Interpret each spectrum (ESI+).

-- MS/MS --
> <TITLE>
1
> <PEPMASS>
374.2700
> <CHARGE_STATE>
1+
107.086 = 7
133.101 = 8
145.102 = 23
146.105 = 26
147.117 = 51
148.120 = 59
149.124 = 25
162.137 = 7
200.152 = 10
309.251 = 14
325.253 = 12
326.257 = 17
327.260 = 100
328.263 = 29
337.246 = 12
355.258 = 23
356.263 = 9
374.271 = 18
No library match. Formula: undetermined. Fragments with one fitting formula: 147.117 C11H15+, 145.102 C11H13+, 133.101 C10H13+, 107.086 C8H11+. RT = 5.5 min

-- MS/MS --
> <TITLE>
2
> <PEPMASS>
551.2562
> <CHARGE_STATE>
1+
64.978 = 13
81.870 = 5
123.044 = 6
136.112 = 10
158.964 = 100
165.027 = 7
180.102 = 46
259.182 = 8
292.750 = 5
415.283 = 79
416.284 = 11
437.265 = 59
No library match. Formula: undetermined. Fragments with one fitting formula: 136.112 C9H14N+, 123.044 C7H7O2+. RT = 5.8 min

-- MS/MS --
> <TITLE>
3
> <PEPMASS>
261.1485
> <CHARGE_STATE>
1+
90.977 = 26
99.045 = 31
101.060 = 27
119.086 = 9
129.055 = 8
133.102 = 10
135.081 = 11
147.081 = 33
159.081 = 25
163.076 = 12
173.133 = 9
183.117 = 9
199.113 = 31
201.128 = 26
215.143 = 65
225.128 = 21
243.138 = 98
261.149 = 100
Likely formula C16H20O3 ([M+H]+, ion C16H21O3+). RT = 5.9 min.
Assigned peaks: m/z 261.149 C16H21O3+ precursor | m/z 243.138 C16H19O2+ loss of H2O | m/z 225.128 C16H17O+ loss of 2 H2O | m/z 215.143 C15H19O+ loss of CH2O2 | m/z 201.128 C14H17O+ loss of C2H4O2 | m/z 199.113 C14H15O+ loss of C2H6O2 | m/z 183.117 C14H15+ loss of C2H6O3 | m/z 173.133 C13H17+ loss of C3H4O3 | m/z 163.076 C10H11O2+ loss of C6H10O | m/z 159.081 C11H11O+ | m/z 147.081 C10H11O+ | m/z 135.081 C9H11O+ | m/z 133.102 C10H13+ | m/z 129.055 C6H9O3+ | m/z 119.086 C9H11+ | m/z 101.060 C5H9O2+ | m/z 99.045 C5H7O2+
Structure candidates, most likely first: CC(O)C=CC1C=CC(=O)C1=CCCCCCC(=O)O as [M+H-H2O]+, p=5% | CC=CCC1C=CC(=O)C1=CCC1CCCC(=O)O1 as [M+H]+, p=5% | something else, p=90%

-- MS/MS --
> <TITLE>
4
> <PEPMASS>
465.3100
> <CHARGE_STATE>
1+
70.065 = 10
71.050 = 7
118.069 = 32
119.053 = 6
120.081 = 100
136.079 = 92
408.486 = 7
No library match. Formula: undetermined. Fragments with one fitting formula: 120.081 C8H10N+, 71.050 C4H7O+, 70.065 C4H8N+. Possible markers: 120.081 (phenylalanine immonium). RT = 6.9 min

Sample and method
Organism or sample type: Rattus norvegicus
Instrument: Q Exactive
Preparation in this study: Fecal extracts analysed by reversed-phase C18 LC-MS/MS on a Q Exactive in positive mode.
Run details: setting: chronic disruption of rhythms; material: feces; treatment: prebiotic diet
Data set: ONR Primary - Rat - fecal
